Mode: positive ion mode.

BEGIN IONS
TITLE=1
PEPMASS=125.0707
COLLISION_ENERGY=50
58.939 43
107.061 80 C6H7N2+
125.071 100 precursor
END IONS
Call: Likely formula C6H8N2O ([M+H]+, ion C6H9N2O+). This scan alone may not settle the call. Confidence 0.89. tR 10.6 min.
Candidates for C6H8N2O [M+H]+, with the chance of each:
2,4-diaminophenol, Nc1ccc(O)c(N)c1 0.26
4-aminopyridine-3-methanol, Nc1ccncc1CO 0.03
not listed 0.71

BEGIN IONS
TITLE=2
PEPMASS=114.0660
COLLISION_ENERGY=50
43.018 5 C2H3O+
44.049 100 C2H6N+
49.055 3
58.065 7 C3H8N+
68.050 5
72.081 25
86.060 7
86.072 10 C3H8N3+
106.010 3
106.950 3
114.066 99 precursor
END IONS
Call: Likely Creatinine, CN1CC(=O)NC1=N (C4H7N3O, [M+H]+). Confidence 0.87. tR 10.6 min.
Candidates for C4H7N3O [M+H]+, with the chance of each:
Creatinine, CN1CC(=O)NC1=N 0.87
not listed 0.13

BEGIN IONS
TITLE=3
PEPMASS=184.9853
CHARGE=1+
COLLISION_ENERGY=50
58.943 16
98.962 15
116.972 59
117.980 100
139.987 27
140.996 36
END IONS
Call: Likely inorganic or metal-containing ion. Confidence 0.80. tR 10.5 min.

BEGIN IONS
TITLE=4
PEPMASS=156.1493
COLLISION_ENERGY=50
44.050 23 C2H6N+
70.065 25 C4H8N+
113.108 100 C6H13N2+
END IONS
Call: Likely formula C8H17N3 ([M+H]+, ion C8H18N3+). Confidence 0.88. tR 10.6 min.

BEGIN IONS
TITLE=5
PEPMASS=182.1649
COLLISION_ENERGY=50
71.016 23
97.076 24 C5H9N2+
111.092 32 C6H11N2+
112.967 22
139.123 100 C8H15N2+
END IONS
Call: Likely formula C10H19N3 ([M+H]+, ion C10H20N3+). Confidence 0.79. tR 10.6 min.

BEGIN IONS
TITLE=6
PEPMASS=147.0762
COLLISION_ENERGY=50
44.049 50 C2H6N+
51.904 45
57.941 39
64.927 71
72.081 74 C4H10N+
73.084 57
84.044 100 C4H6NO+
123.964 64
130.050 60 C5H8NO3+
END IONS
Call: Tentatively Glutamine, NC(=O)CCC(N)C(=O)O or a related isomer (C5H10N2O3, [M+H]+). Confidence 0.51. The spectrum may be mixed. tR 10.5 min.
Candidates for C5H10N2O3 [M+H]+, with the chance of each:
Glutamine, NC(=O)CCC(N)C(=O)O 0.33
not listed 0.67

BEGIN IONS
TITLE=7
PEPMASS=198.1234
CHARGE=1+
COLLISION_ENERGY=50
60.081 27 C3H10N+ protonated trimethylamine
68.050 7 C4H6N+
95.060 100 C5H7N2+
154.134 25 C8H16N3+
198.124 5 precursor
END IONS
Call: Likely Hercynine, C[N+](C)(C)C(Cc1cnc[nH]1)C(=O)[O-] (C9H15N3O2, [M+H]+). Likely class: Carboxylic acids and derivatives. Confidence 0.71. tR 10.6 min.
Candidates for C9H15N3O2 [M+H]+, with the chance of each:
Hercynine, C[N+](C)(C)C(Cc1cnc[nH]1)C(=O)[O-] 0.71
not listed 0.29

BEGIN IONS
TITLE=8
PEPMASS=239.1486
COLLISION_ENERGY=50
74.983 23
89.060 100 C4H9O2+
131.118 34
184.054 27
END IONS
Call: Likely formula C10H22O6 ([M+H]+, ion C10H23O6+). Confidence 0.72. tR 10.6 min.
Candidates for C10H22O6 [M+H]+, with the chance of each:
pentaethylene glycol, OCCOCCOCCOCCOCCO 0.46
not listed 0.54

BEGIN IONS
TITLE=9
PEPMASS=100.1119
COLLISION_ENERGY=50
54.921 7
55.054 28 C4H7+
72.081 10 C4H10N+
83.086 15 C6H11+
100.112 100 precursor
END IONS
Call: Likely formula C6H13N ([M+H]+, ion C6H14N+). Confidence 0.87. tR 10.6 min.
Candidates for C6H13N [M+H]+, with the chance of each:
Cyclohexylamine, NC1CCCCC1 0.12
2,2,3,3-tetramethylaziridine, CC1(C)NC1(C)C 0.04
not listed 0.84

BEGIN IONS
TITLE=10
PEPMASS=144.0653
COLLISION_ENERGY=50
44.049 21 C2H6N+
70.065 18 C4H8N+
72.081 100 C4H10N+
98.060 14 C5H8NO+
135.066 13
144.066 41 precursor
END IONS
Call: Tentatively Trimethadione, CN1C(=O)OC(C)(C)C1=O (C6H9NO3, [M+H]+). Confidence 0.51. The spectrum may be mixed. tR 10.5 min.
Candidates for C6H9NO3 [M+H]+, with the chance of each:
Trimethadione, CN1C(=O)OC(C)(C)C1=O 0.51
not listed 0.49

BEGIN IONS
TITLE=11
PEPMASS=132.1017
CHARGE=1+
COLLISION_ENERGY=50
44.050 14 C2H6N+
69.070 16 C5H9+
75.104 4
86.060 4 C4H8NO+
86.096 100 C5H12N+
90.055 5 C3H8NO2+
129.827 4
END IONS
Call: Likely Leucine, CC(C)CC(N)C(=O)O or a close isomer (C6H13NO2, [M+H]+). Confidence 0.82. tR 10.6 min.
Candidates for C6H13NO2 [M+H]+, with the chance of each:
Leucine, CC(C)CC(N)C(=O)O 0.82
not listed 0.18

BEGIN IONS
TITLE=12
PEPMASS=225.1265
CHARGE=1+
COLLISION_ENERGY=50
58.065 100 C3H8N+
63.044 27 C2H7O2+
168.069 61 C5H14NO3S+
225.128 54 precursor
END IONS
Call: Likely formula C8H20N2O3S ([M+H]+, ion C8H21N2O3S+). Confidence 0.76. tR 10.5 min.

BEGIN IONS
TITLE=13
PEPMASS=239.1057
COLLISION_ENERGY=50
70.065 19 C4H8N+
89.060 65 C4H9O2+
131.118 19 C6H15N2O+
133.086 29 C6H13O3+
163.069 19
192.034 16
239.106 100 precursor
END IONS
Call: Likely 4-(2-Hydroxyethyl)-1-piperazineethanesulfonic acid, O=S(=O)(O)CCN1CCN(CCO)CC1 or a close isomer (C8H18N2O4S, [M+H]+). Confidence 0.80. The spectrum may be mixed. tR 10.5 min.
Candidates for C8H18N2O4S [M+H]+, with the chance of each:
4-(2-Hydroxyethyl)-1-piperazineethanesulfonic acid, O=S(=O)(O)CCN1CCN(CCO)CC1 0.42
not listed 0.58

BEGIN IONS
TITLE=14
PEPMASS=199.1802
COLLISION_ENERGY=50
74.096 100 C4H12N+
87.963 27
95.060 41 C5H7N2+
96.064 51
199.181 27 precursor
END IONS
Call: Likely formula C11H22N2O ([M+H]+, ion C11H23N2O+). Confidence 0.88. tR 10.6 min.

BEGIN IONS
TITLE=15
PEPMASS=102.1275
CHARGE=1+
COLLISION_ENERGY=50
46.065 9 C2H8N+
50.951 3
58.065 8 C3H8N+
74.096 13 C4H12N+
86.105 3
102.128 100 precursor
END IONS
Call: Likely Triethylamine, CCN(CC)CC (C6H15N, [M+H]+). Confidence 0.70. tR 10.6 min.
Candidates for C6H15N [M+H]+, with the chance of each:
Triethylamine, CCN(CC)CC 0.70
not listed 0.30

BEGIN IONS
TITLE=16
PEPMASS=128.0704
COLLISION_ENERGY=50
57.016 22
77.908 24
82.065 94 C5H8N+
128.071 100 precursor
END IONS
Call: Likely formula C6H9NO2 ([M+H]+, ion C6H10NO2+). Likely class: Carboxylic acids and derivatives. Confidence 0.72. tR 10.5 min.
Candidates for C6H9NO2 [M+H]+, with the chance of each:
2,3,4,5-tetrahydropyridine-2-carboxylic acid, O=C(O)C1CCCC=N1 0.07
4-Methylene-proline, C=C1CNC(C(=O)O)C1 0.04
not listed 0.89

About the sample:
Organism or sample type: Homo sapiens (uninfected)
Acquired on: Thermo Orbitrap Exploris 240
Time: 8 h
Dose: 41 µM
Health: uninfected
Material: red blood cells
This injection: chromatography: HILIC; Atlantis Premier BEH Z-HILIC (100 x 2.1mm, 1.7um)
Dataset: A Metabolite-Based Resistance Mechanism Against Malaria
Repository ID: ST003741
